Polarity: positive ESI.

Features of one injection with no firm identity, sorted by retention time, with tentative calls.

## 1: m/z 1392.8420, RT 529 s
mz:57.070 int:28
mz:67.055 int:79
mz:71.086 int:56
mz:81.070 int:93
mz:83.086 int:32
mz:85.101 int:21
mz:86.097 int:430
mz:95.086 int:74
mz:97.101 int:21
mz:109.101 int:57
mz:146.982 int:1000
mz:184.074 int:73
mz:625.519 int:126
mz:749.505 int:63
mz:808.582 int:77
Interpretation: Small ions: 109.101 C8H13+, 95.086 C7H11+, 86.097 C5H12N+, 81.070 C6H9+, 71.086 C5H11+, 67.055 C5H7+.

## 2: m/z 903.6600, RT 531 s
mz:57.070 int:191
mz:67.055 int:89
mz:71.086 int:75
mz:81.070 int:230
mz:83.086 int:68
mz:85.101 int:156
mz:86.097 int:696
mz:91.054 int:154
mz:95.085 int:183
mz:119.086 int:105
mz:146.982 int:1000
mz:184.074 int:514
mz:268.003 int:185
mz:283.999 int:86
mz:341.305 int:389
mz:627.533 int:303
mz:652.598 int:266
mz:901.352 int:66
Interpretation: Ion formula probably C52H92N2O8P+. Another ion of the same compound would help confirm this. (p = 0.78).
Fragment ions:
  341.305 C21H41O3+
  184.074 C5H15NO4P+
  119.086 C9H11+
  95.085 C7H11+
  91.054 C7H7+
  86.097 C5H12N+
  85.101 C6H13+
  83.086 C6H11+
  81.070 C6H9+
  71.086 C5H11+
  67.055 C5H7+
  57.070 C4H9+

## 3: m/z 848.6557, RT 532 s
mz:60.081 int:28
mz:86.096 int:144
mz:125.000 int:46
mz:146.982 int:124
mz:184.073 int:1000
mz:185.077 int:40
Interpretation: Likely formula C50H90NO7P ([M+H]+, ion C50H91NO7P+). (p = 0.87).
Fragment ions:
  184.073 C5H15NO4P+
  125.000 C2H6O4P+
  86.096 C5H12N+

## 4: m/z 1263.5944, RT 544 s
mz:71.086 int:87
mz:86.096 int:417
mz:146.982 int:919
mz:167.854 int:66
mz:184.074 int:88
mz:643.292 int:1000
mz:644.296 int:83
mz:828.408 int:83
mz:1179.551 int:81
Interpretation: Small ions: 86.096 C5H12N+, 71.086 C5H11+.

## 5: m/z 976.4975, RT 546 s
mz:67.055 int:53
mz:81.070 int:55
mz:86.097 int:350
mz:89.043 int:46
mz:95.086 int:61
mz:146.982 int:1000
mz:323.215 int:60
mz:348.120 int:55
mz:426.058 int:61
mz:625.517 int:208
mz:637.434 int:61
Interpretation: Small ions: 95.086 C7H11+, 86.097 C5H12N+, 81.070 C6H9+, 67.055 C5H7+.

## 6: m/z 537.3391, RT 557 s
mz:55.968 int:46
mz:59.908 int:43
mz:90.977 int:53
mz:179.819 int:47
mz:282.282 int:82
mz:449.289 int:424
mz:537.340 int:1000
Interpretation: Ion formula probably C28H50NaO8+. (p = 0.65).
Possible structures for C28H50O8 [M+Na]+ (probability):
  Butyryl trihexyl citrate, CCCCCCOC(=O)CC(CC(=O)OCCCCCC)(OC(=O)CCC)C(=O)OCCCCCC (22%)
  none of these (78%)

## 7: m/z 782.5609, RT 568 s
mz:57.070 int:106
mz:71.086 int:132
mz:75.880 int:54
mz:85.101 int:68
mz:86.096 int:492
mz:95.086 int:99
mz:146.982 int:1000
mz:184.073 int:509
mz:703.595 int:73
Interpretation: Small ions: 95.086 C7H11+, 86.096 C5H12N+, 85.101 C6H13+, 71.086 C5H11+, 57.070 C4H9+.
